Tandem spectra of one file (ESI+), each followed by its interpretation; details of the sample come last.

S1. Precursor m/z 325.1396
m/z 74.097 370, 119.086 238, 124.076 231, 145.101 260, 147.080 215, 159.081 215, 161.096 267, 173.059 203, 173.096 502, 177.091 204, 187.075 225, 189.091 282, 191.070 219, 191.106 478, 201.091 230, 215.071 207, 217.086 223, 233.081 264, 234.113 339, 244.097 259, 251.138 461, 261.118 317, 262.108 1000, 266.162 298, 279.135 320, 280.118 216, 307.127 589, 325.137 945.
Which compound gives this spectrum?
Precursor loses CH3NO to 280.118, CH2O2 to 279.135. Low-mass fragments fit 173.096 C12H13O+, 161.096 C11H13O+, 159.081 C11H11O+, 124.076 C7H10NO+, 119.086 C9H11+, 74.097 C4H12N+. Retention time: 148 s.

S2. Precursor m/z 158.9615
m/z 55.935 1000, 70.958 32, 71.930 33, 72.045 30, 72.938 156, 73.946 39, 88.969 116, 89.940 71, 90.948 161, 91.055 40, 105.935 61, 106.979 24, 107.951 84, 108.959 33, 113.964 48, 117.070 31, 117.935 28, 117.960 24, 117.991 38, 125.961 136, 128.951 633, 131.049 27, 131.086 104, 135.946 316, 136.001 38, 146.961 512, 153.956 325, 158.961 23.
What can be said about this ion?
Reads as inorganic or metal-containing ion. Retention time: 148 s.

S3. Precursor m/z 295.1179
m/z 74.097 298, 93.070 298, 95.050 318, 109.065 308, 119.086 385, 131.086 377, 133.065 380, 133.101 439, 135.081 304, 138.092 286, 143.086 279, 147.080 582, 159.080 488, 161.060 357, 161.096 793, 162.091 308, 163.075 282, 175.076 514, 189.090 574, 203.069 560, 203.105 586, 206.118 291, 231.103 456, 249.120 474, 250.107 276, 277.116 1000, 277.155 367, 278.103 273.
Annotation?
Ion C15H19O6+, likely [M+H]+ of C15H18O6; structure open. Retention time: 153 s.
Annotated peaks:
  93.070 C7H9+
  95.050 C6H7O+
  109.065 C7H9O+
  119.086 C9H11+
  131.086 C10H11+
  133.065 C9H9O+
  133.101 C10H13+
  135.081 C9H11O+
  143.086 C11H11+
  147.080 C10H11O+
  159.080 C11H11O+
  161.060 C10H9O2+
  161.096 C11H13O+
  175.076 C11H11O2+
  231.103 C14H15O3+ (loss of CH2O2 + H2O)

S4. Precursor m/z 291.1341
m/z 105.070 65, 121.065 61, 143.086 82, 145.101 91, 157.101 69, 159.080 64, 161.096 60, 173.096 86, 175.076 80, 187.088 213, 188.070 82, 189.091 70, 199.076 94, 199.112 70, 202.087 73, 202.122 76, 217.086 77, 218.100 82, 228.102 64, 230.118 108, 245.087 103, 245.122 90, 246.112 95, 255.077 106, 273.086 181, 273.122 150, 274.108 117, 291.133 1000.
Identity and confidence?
The ion is C15H19N2O4+. This scan alone may not settle the call. Retention time: 154 s.
Annotated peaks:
  105.070 C8H9+
  121.065 C8H9O+
  143.086 C11H11+
  145.101 C11H13+
  157.101 C12H13+
  161.096 C11H13O+
  173.096 C12H13O+
  175.076 C11H11O2+
  187.088 C11H11N2O+
  188.070 C11H10NO2+
  199.076 C13H11O2+ (loss of C2H8N2O2)
  199.112 C14H15O+ (loss of CH4N2O3)
  202.087 C12H12NO2+ (loss of C3H7NO2)
  202.122 C13H16NO+ (loss of C2H3NO3)
  217.086 C13H13O3+ (loss of C2H6N2O)
  228.102 C14H14NO2+ (loss of CH5NO2)
  230.118 C14H16NO2+ (loss of CH3NO2)
  274.108 C15H16NO4+ (loss of NH3)
  291.133 C15H19N2O4+ (precursor)

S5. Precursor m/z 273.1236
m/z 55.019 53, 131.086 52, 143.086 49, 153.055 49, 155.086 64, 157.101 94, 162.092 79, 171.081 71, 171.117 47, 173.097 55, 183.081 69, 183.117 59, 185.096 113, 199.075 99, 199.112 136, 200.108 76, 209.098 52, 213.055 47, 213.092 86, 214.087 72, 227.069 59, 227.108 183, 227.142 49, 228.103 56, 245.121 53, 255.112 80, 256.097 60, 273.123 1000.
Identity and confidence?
The ion is C15H17N2O3+. Retention time: 156 s.
Annotated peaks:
  55.019 C3H3O+
  131.086 C10H11+
  143.086 C11H11+
  153.055 C8H9O3+
  155.086 C12H11+
  157.101 C12H13+
  162.092 C10H12NO+
  171.081 C12H11O+
  171.117 C13H15+
  173.097 C12H13O+
  183.081 C13H11O+ (loss of C2H6N2O2)
  183.117 C14H15+ (loss of CH2N2O3)
  185.096 C13H13O+ (loss of C2H4N2O2)
  199.075 C13H11O2+ (loss of C2H6N2O)
  199.112 C14H15O+ (loss of CH2N2O2)
  200.108 C13H14NO+ (loss of C2H3NO2)
  213.055 C13H9O3+ (loss of C2H8N2)
  213.092 C14H13O2+ (loss of CH4N2O)
  214.087 C13H12NO2+ (loss of C2H5NO)
  228.103 C14H14NO2+ (loss of CH3NO)
  256.097 C15H14NO3+ (loss of NH3)
  273.123 C15H17N2O3+ (precursor)

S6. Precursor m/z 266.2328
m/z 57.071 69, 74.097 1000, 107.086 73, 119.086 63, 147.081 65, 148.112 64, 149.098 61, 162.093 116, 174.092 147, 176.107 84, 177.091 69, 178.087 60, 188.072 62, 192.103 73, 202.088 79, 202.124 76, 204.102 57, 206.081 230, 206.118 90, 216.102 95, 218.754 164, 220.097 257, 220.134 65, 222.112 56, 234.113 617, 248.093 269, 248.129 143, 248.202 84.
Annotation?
Best ion formula, uncertain: C13H32NO4+. This spectrum alone may not be enough to confirm it. Retention time: 156 s.

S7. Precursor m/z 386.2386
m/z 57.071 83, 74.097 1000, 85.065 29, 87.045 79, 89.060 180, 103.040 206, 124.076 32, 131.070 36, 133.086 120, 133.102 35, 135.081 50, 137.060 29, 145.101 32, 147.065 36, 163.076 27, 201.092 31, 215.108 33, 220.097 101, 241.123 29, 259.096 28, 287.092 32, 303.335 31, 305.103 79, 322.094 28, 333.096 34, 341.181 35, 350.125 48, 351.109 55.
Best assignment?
Best ion formula, uncertain: C16H36NO9+. Retention time: 157 s.
Annotated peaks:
  57.071 C4H9+
  87.045 C4H7O2+
  89.060 C4H9O2+
  103.040 C4H7O3+
  133.086 C6H13O3+
  135.081 C9H11O+

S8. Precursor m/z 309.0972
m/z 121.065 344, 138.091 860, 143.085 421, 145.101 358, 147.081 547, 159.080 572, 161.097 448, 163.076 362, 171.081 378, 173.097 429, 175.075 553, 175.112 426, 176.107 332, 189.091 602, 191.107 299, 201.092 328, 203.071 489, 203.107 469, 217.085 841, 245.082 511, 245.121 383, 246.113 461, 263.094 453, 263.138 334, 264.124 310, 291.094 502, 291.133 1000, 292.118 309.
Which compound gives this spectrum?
Ion C15H17O7+, likely [M+H]+ of C15H16O7; structure open. Retention time: 159 s.
Annotated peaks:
  121.065 C8H9O+
  143.085 C11H11+
  145.101 C11H13+
  147.081 C10H11O+
  159.080 C11H11O+
  161.097 C11H13O+
  163.076 C10H11O2+
  171.081 C12H11O+
  173.097 C12H13O+
  175.075 C11H11O2+
  175.112 C12H15O+
  189.091 C12H13O2+
  191.107 C12H15O2+
  201.092 C13H13O2+
  203.071 C12H11O3+
  203.107 C13H15O2+
  245.082 C14H13O4+ (loss of CH2O2 + H2O)

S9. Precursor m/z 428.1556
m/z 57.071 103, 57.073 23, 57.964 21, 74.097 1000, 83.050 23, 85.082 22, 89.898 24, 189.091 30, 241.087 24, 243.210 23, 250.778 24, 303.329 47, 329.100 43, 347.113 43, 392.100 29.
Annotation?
Best ion formula, uncertain: C19H26NO10+. Another ion of the same compound would help confirm this. Retention time: 161 s.
Annotated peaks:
  57.071 C4H9+
  347.113 C18H19O7+ (loss of CH7NO3)

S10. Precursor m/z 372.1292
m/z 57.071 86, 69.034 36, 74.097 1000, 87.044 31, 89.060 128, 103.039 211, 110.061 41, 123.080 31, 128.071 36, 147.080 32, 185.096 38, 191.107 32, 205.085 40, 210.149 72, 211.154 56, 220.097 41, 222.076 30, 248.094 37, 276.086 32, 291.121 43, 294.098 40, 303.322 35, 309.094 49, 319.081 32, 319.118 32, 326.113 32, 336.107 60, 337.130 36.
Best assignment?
Best ion formula, uncertain: C16H22NO9+. Retention time: 162 s.
Annotated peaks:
  57.071 C4H9+
  74.097 C4H12N+
  89.060 C4H9O2+
  103.039 C4H7O3+
  110.061 C6H8NO+
  210.149 C12H20NO2+
  220.097 C12H14NO3+
  294.098 C14H16NO6+ (loss of C2H6O3)

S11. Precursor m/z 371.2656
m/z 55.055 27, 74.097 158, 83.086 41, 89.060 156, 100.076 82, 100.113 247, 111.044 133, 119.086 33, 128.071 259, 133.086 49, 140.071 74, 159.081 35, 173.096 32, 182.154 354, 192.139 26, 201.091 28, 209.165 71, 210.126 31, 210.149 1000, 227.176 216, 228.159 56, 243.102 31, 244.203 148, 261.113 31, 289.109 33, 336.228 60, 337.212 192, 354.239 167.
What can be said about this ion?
Tentatively N'-[6-[(6-amino-6-oxohexanoyl)amino]hexyl]hexanediamide, NC(=O)CCCCC(=O)NCCCCCCNC(=O)CCCCC(N)=O or a related isomer (C18H34N4O4, [M+H]+). Retention time: 165 s.
Annotated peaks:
  74.097 C4H12N+
  83.086 C6H11+
  100.076 C5H10NO+
  100.113 C6H14N+
  111.044 C6H7O2+
  128.071 C6H10NO2+
  140.071 C7H10NO2+
  182.154 C11H20NO+
  209.165 C12H21N2O+
  210.149 C12H20NO2+
  227.176 C12H23N2O2+
  244.203 C12H26N3O2+
  354.239 C18H32N3O4+ (loss of NH3)
Chance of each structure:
  N'-[6-[(6-amino-6-oxohexanoyl)amino]hexyl]hexanediamide, NC(=O)CCCCC(=O)NCCCCCCNC(=O)CCCCC(N)=O as [M+H]+ 0.41
  O=C1CCCCC(=O)NC(=O)CCCCC(=O)NCCCCCCN1 as [M+NH4]+ (in silico) 0.03
  something else 0.56

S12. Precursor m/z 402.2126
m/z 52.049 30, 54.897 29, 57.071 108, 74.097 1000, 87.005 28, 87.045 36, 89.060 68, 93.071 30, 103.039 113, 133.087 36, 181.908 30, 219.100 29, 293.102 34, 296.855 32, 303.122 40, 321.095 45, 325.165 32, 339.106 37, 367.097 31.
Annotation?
Candidate ion formulas, none certain: C19H32NO8+ 0.72. If C19H32NO8+: main product ions: 103.039 C4H7O3+, 89.060 C4H9O2+, 57.071 C4H9+. Retention time: 168 s.

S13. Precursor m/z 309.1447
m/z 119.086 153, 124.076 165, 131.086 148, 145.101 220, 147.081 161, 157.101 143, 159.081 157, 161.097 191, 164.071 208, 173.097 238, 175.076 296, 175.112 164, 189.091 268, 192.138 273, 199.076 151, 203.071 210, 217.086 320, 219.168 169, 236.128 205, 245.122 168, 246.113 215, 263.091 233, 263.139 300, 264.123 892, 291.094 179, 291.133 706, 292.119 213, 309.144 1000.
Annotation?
The ion is C15H21N2O5+. This scan alone may not settle the call. Retention time: 168 s.
Annotated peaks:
  119.086 C9H11+
  124.076 C7H10NO+
  131.086 C10H11+
  145.101 C11H13+
  147.081 C10H11O+
  157.101 C12H13+
  159.081 C11H11O+
  161.097 C11H13O+
  164.071 C9H10NO2+
  173.097 C12H13O+
  175.076 C11H11O2+
  175.112 C12H15O+
  189.091 C12H13O2+
  192.138 C12H18NO+
  199.076 C13H11O2+
  203.071 C12H11O3+
  236.128 C13H18NO3+ (loss of C2H3NO2)
  246.113 C14H16NO3+ (loss of CH5NO2)
  264.123 C14H18NO4+ (loss of CH3NO)
  292.119 C15H18NO5+ (loss of NH3)
  309.144 C15H21N2O5+ (precursor)

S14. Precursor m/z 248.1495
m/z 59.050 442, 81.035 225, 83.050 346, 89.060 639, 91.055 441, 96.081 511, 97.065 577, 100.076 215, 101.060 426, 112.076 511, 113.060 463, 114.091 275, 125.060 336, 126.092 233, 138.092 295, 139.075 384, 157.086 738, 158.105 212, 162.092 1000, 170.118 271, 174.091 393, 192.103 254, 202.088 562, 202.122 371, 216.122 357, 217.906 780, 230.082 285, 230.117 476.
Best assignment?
Best ion formula, uncertain: C11H22NO5+. Retention time: 170 s.
Annotated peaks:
  59.050 C3H7O+
  81.035 C5H5O+
  83.050 C5H7O+
  89.060 C4H9O2+
  91.055 C7H7+
  96.081 C6H10N+
  97.065 C6H9O+
  100.076 C5H10NO+
  101.060 C5H9O2+
  112.076 C6H10NO+
  113.060 C6H9O2+
  114.091 C6H12NO+
  125.060 C7H9O2+
  126.092 C7H12NO+
  138.092 C8H12NO+
  139.075 C8H11O2+
  157.086 C8H13O3+ (loss of C3H9NO2)
  162.092 C10H12NO+ (loss of CH10O4)
  170.118 C9H16NO2+ (loss of C2H6O3)

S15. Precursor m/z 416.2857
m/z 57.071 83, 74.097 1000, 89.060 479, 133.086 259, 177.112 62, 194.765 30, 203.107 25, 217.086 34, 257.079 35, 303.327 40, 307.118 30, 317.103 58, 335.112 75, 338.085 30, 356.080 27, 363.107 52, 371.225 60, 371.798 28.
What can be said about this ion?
Best ion formula, uncertain: C18H42NO9+. Retention time: 171 s.
Annotated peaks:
  57.071 C4H9+
  89.060 C4H9O2+
  133.086 C6H13O3+
  177.112 C8H17O4+

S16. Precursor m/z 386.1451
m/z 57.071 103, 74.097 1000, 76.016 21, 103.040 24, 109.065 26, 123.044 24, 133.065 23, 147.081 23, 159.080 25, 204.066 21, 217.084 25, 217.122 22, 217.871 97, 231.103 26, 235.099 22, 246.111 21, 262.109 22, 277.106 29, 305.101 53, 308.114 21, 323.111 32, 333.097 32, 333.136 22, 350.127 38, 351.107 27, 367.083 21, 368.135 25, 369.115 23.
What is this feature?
Best ion formula, uncertain: C17H24NO9+. Another ion of the same compound would help confirm this. Retention time: 174 s.
Annotated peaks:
  57.071 C4H9+

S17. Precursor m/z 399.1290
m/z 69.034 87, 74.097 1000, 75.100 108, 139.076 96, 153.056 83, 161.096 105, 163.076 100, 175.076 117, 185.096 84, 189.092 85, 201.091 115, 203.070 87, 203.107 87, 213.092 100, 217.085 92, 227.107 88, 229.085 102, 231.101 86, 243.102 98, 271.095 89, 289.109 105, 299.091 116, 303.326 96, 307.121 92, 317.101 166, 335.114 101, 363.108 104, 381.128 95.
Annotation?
Best ion formula, uncertain: C18H23O10+. Retention time: 176 s.

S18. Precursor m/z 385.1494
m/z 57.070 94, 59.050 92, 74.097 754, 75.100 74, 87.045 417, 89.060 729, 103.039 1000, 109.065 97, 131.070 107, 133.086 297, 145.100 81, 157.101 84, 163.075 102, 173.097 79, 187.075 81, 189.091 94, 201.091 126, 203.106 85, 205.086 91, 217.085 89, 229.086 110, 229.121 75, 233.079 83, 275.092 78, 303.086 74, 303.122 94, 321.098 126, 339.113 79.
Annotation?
Best ion formula, uncertain: C18H25O9+. Retention time: 176 s.
Annotated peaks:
  57.070 C4H9+
  59.050 C3H7O+
  87.045 C4H7O2+
  89.060 C4H9O2+
  103.039 C4H7O3+
  109.065 C7H9O+
  131.070 C6H11O3+
  133.086 C6H13O3+
  157.101 C12H13+
  173.097 C12H13O+
  187.075 C12H11O2+
  189.091 C12H13O2+
  201.091 C13H13O2+
  275.092 C15H15O5+
  303.086 C16H15O6+ (loss of C2H10O3)
  321.098 C16H17O7+ (loss of C2H8O2)

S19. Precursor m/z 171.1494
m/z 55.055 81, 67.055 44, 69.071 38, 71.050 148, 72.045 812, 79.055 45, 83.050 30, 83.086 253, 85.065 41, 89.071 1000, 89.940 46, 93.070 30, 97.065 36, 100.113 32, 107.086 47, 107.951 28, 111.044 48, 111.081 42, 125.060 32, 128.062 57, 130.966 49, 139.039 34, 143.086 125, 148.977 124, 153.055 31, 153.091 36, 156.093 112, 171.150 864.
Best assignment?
Tentatively 3-Cyclohexyl-1,1-dimethylurea, CN(C)C(=O)NC1CCCCC1 (C9H18N2O, [M+H]+). Retention time: 176 s.
Annotated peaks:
  55.055 C4H7+
  67.055 C5H7+
  71.050 C4H7O+
  72.045 C3H6NO+ (loss of C6H13N)
  79.055 C6H7+ (loss of C3H12N2O)
  83.086 C6H11+ (loss of C3H8N2O)
  85.065 C5H9O+ (loss of C4H10N2)
  89.071 C3H9N2O+ (loss of C6H10)
  107.086 C8H11+ (loss of CH8N2O)
  111.081 C7H11O+ (loss of C2H8N2)
  171.150 C9H19N2O+ (precursor)
Chance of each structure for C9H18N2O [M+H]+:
  3-Cyclohexyl-1,1-dimethylurea, CN(C)C(=O)NC1CCCCC1 0.63
  something else 0.37

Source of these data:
Source given for the study: environmental samples
MS platform: Q Exactive HF
Preparation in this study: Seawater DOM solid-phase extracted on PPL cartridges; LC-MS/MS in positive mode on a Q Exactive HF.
Setting: ocean cast 12
Material: seawater dissolved organic matter
Extract: PPL solid-phase extraction
Method: LC-MS/MS positive mode, Q Exactive HF
Dataset: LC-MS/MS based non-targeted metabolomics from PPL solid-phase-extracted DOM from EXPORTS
Keywords: DOM, LC-MS/MS
MassIVE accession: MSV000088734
